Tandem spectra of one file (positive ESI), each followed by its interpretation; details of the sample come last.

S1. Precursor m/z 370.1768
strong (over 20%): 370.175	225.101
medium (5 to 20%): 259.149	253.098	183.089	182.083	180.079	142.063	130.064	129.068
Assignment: Tentative composition C20H24N3O4+. Eluted at 194 s.
Annotated peaks: 370.175 precursor; 253.098 C15H13N2O2+; 225.101 C14H13N2O+; 180.079 C13H10N+; 142.063 C10H8N+; 130.064 C9H8N+; 129.068 C10H9+

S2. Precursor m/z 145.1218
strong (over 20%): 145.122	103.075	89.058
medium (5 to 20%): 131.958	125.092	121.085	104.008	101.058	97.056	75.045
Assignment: Likely formula C8H16O2 ([M+H]+, ion C8H17O2+). Eluted at 209 s.
Structure candidates for C8H16O2 [M+H]+, most likely first: octanoate, CCCCCCCC(=O)O: 32%; Methyl heptanoate, CCCCCCC(=O)OC: 13%; Hexyl acetate, CCCCCCOC(C)=O: 12%; none of these: 43%
Annotated peaks: 145.122 precursor; 103.075 C5H11O2+ (loss of C3H6); 101.058 C5H9O2+ (loss of C3H8); 75.045 C3H7O2+ (loss of C5H10)

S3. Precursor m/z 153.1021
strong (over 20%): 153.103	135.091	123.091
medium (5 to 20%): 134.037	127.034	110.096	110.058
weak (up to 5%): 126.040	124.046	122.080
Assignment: Likely formula C8H12N2O ([M+H]+, ion C8H13N2O+). Eluted at 207 s.
Structure candidates for C8H12N2O [M+H]+, most likely first: 1,4-dimethyl-7,7a-dihydro-5H-furo[3,4-d]pyrimidine, CC1=C2COCC2N(C)C=N1: 15%; CCc1cncc(CCO)n1 (in silico): 4%; CCc1cnc(CCO)cn1 (in silico): 3%; none of these: 78%
Annotated peaks: 153.103 precursor; 135.091 C8H11N2+ (loss of H2O); 123.091 C7H11N2+ (loss of CH2O); 110.096 C7H12N+ (loss of HNCO); 110.058 C6H8NO+ (loss of C2H5N)

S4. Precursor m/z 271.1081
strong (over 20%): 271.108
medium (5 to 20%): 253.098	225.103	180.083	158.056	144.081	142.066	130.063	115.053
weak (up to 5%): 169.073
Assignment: Tentative composition C15H15N2O3+. Eluted at 187 s.
Annotated peaks: 271.108 precursor; 253.098 C15H13N2O2+ (loss of H2O); 225.103 C14H13N2O+ (loss of CH2O2); 169.073 C11H9N2+; 144.081 C10H10N+; 130.063 C9H8N+; 115.053 C9H7+

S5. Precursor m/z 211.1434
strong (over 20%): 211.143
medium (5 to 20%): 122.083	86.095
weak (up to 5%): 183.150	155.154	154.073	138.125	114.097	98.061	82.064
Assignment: Tentative composition C11H19N2O2+. Likely class: Carboxylic acids and derivatives. Eluted at 214 s.
Structure candidates for C11H18N2O2 [M+H]+, most likely first: Cyclo(proline-leucine), CC(C)CC1NC(=O)C2CCCN2C1=O: 10%; CCCCC1NC(=O)C2CCCN2C1=O: 3%; none of these: 87%
Annotated peaks: 211.143 precursor; 155.154 C9H19N2+ (loss of C2O2); 138.125 C9H16N+ (loss of C2H3NO2); 98.061 C5H8NO+; 86.095 C5H12N+; 82.064 C5H8N+

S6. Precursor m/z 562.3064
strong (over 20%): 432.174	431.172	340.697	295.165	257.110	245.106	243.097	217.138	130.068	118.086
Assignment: Fragments with one fitting formula: 118.086 C5H12NO2+. Eluted at 211 s.

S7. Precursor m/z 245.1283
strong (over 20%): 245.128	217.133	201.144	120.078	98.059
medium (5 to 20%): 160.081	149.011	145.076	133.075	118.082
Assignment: Likely formula C14H16N2O2 ([M+H]+, ion C14H17N2O2+). Eluted at 208 s.

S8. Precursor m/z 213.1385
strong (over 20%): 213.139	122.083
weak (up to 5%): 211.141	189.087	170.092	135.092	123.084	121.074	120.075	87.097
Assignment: Likely formula C14H16N2 ([M+H]+, ion C14H17N2+). A better scan would help confirm this. Eluted at 213 s.
Annotated peaks: 213.139 precursor; 135.092 C8H11N2+ (loss of C6H6); 121.074 C7H9N2+ (loss of C7H8)

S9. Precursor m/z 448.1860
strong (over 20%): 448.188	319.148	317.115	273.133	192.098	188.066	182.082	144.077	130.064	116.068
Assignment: Tentative composition C25H26N3O5+. A better scan would help confirm this. Eluted at 206 s.
Annotated peaks: 448.188 precursor; 317.115 C21H17O3+; 188.066 C6H10N3O4+; 144.077 C5H10N3O2+; 130.064 C9H8N+; 116.068 C5H10NO2+

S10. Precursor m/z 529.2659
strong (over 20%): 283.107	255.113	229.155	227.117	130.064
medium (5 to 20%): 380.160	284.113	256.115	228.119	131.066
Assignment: Tentative composition C27H37N4O7+. Another ion of the same compound would help confirm this. Eluted at 181 s.
Annotated peaks: 227.117 C14H15N2O+; 130.064 C9H8N+

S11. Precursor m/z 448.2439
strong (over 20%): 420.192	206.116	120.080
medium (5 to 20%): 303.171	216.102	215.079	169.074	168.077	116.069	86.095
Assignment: Fragments with one fitting formula: 116.069 C5H10NO2+, 86.095 C5H12N+. Eluted at 197 s.

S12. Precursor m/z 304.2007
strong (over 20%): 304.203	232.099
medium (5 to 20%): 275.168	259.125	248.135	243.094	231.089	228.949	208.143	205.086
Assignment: Tentative composition C17H26N3O2+. A better scan would help confirm this. Eluted at 210 s.

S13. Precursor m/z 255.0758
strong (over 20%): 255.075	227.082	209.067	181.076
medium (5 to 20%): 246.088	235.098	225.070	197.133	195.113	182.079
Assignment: Tentative composition C14H11N2O3+. Eluted at 190 s.

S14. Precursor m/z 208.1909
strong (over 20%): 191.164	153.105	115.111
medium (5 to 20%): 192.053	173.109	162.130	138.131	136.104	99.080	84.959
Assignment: Tentative composition C10H26NO3+. Eluted at 185 s.
Annotated peaks: 191.164 C10H23O3+ (loss of NH3); 115.111 C7H15O+ (loss of C3H11NO2); 99.080 C6H11O+

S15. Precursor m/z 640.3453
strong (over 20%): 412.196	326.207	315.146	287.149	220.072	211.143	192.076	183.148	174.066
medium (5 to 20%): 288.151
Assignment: Likely formula C32H45N7O7 ([M+H]+, ion C32H46N7O7+). Likely class: Carboxylic acids and derivatives. Eluted at 197 s.
Annotated peaks: 412.196 C21H26N5O4+; 211.143 C11H19N2O2+; 192.076 C9H10N3O2+; 183.148 C10H19N2O+; 174.066 C9H8N3O+

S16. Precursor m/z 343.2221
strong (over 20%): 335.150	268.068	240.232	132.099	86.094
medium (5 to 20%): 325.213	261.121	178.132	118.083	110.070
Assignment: Tentative composition C17H31N2O5+. A better scan would help confirm this. Eluted at 210 s.

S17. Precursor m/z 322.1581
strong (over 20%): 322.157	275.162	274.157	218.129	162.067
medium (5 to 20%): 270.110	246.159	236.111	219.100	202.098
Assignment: Ranked ion formulas (unconfirmed): C16H24N3O2S+ (72% of fragment height). Eluted at 194 s.

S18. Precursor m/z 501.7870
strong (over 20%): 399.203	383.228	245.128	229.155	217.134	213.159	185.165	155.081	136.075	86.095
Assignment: Fragments with one fitting formula: 86.095 C5H12N+. Possible markers: 86.095 (leucine or isoleucine immonium). Eluted at 171 s.

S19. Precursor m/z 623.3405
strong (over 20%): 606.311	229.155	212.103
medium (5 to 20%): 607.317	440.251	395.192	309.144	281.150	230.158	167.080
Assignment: Likely formula C29H46N6O9 ([M+H]+, ion C29H47N6O9+). Eluted at 173 s.
Annotated peaks: 606.311 C29H44N5O9+ (loss of NH3); 395.192 C18H27N4O6+; 212.103 C9H14N3O3+; 167.080 C8H11N2O2+

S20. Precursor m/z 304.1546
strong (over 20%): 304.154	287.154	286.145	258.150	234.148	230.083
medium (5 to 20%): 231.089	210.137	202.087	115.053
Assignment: The ion is C17H22NO4+. Eluted at 184 s.

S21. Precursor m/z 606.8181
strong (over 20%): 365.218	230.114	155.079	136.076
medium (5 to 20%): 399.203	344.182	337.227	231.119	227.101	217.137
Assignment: Not annotated. Eluted at 204 s.

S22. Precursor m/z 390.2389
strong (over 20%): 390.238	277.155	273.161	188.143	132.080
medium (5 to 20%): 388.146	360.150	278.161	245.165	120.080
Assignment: Tentative composition C21H32N3O4+. Eluted at 184 s.
Annotated peaks: 390.238 precursor; 273.161 C16H21N2O2+; 245.165 C15H21N2O+; 188.143 C13H18N+; 132.080 C9H10N+; 120.080 C8H10N+

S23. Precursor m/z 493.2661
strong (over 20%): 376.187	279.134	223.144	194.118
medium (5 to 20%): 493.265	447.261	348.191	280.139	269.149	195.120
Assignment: Likely formula C24H36N4O7 ([M+H]+, ion C24H37N4O7+). Eluted at 183 s.
Annotated peaks: 493.265 precursor; 447.261 C23H35N4O5+ (loss of CH2O2); 279.134 C14H19N2O4+; 269.149 C13H21N2O4+; 223.144 C12H19N2O2+; 194.118 C11H16NO2+

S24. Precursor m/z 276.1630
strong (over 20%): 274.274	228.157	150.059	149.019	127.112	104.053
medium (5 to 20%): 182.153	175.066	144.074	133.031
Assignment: The ion is C13H26NO3S+. Likely class: Carboxylic acids and derivatives. Eluted at 208 s.
Annotated peaks: 228.157 C12H22NO3+ (loss of CH4S); 182.153 C11H20NO+ (loss of C2H6O2S); 150.059 C5H12NO2S+; 133.031 C5H9O2S+; 127.112 C8H15O+; 104.053 C4H10NS+

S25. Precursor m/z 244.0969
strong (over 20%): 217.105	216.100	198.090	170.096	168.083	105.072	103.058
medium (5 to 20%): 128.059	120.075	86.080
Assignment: Likely formula C14H13NO3 ([M+H]+, ion C14H14NO3+). Eluted at 186 s.

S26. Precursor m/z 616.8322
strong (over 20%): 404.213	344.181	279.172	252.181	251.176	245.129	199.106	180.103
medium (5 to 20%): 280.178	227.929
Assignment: No annotation. Eluted at 201 s.

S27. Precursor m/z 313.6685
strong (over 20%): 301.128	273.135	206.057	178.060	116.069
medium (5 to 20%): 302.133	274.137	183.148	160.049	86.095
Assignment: Fragments with one fitting formula: 86.095 C5H12N+. Possible markers: 86.095 (leucine or isoleucine immonium). Eluted at 189 s.

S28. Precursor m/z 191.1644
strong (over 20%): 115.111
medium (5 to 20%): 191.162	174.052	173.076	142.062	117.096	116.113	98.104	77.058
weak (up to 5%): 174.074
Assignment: Tentative composition C10H23O3+. Eluted at 185 s.
Structure candidates for C10H22O3 [M+H]+, most likely first: 1-(1-butoxypropan-2-yloxy)propan-2-ol, CCCCOCC(C)OCC(C)O: 14%; none of these: 86%
Annotated peaks: 191.162 precursor; 115.111 C7H15O+ (loss of C3H8O2); 77.058 C3H9O2+

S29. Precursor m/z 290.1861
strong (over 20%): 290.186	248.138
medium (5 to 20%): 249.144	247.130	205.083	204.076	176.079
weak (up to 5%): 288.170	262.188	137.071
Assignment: Likely formula C16H23N3O2 ([M+H]+, ion C16H24N3O2+). Eluted at 194 s.
Annotated peaks: 290.186 precursor; 262.188 C15H24N3O+ (loss of CO); 248.138 C13H18N3O2+ (loss of C3H6); 204.076 C10H10N3O2+ (loss of C6H14); 176.079 C9H10N3O+; 137.071 C7H9N2O+

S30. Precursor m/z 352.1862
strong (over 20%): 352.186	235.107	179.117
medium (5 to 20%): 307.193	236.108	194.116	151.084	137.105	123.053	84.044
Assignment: Ranked ion formulas (unconfirmed): C17H26N3O5+ (86% of fragment height). Top candidate: [M+H]+ of C17H25N3O5. If C17H26N3O5+: fragments: 235.107 C12H15N2O3+, 194.116 C11H16NO2+, 179.117 C10H15N2O+, 151.084 C8H11N2O+, 123.053 C6H7N2O+, 84.044 C4H6NO+. Eluted at 191 s.

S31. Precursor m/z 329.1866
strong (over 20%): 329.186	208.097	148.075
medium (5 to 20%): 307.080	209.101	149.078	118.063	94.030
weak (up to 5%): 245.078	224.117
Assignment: Tentative composition C19H25N2O3+. Eluted at 212 s.
Annotated peaks: 329.186 precursor; 208.097 C11H14NO3+; 148.075 C9H10NO+; 118.063 C8H8N+

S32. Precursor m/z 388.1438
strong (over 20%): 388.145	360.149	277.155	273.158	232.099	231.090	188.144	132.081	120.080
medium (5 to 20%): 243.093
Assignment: Losses from the precursor: CO to 360.149. Fragments with one fitting formula: 132.081 C9H10N+. Eluted at 184 s.

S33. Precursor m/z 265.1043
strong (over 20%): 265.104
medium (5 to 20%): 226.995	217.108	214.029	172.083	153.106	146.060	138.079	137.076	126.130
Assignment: No confident match or formula. Eluted at 202 s.

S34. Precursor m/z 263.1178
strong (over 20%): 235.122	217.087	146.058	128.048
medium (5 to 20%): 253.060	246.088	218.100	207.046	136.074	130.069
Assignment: Likely formula C17H14N2O ([M+H]+, ion C17H15N2O+). Eluted at 200 s.
Annotated peaks: 246.088 C17H12NO+ (loss of NH3); 235.122 C16H15N2+ (loss of CO); 146.058 C9H8NO+; 136.074 C8H10NO+; 128.048 C9H6N+

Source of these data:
Sample origin: Escherichia coli
MS platform: maXis 4G
Medium: tryptic soy broth
Material: culture supernatant
Extract: solid-phase extraction, methanol eluate
Project: AMG Bloom Attack
Keywords: bacteria, cultures, bloom
